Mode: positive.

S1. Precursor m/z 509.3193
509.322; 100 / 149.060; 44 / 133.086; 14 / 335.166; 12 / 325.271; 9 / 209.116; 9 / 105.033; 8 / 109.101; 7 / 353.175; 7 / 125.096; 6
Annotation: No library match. No formula scored well. Fragments with one fitting formula: 133.086 C6H13O3+, 125.096 C8H13O+, 109.101 C8H13+. tR 6.3 min.

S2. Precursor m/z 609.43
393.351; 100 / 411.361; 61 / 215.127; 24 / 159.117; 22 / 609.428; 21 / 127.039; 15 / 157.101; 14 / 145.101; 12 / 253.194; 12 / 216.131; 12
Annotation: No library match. No formula scored well. Fragments with one fitting formula: 159.117 C12H15+, 157.101 C12H13+, 145.101 C11H13+, 127.039 C6H7O3+. tR 6.7 min.

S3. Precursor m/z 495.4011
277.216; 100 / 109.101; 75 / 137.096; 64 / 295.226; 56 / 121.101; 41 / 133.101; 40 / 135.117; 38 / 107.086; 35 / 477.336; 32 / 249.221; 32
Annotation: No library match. No formula scored well. Fragments with one fitting formula: 137.096 C9H13O+, 135.117 C10H15+, 133.101 C10H13+, 121.101 C9H13+, 109.101 C8H13+, 107.086 C8H11+. tR 6.7 min.

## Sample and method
Acquired on: qExactive
Study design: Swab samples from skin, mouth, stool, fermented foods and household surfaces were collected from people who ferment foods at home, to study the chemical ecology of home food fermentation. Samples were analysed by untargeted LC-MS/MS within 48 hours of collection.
Sample metadata: method: C18 reversed phase, positive mode, QExactive, data-dependent MS/MS; run type: blank
Study: Fermentation Festival Samples GNPS
Keywords: Fermentation
Accession: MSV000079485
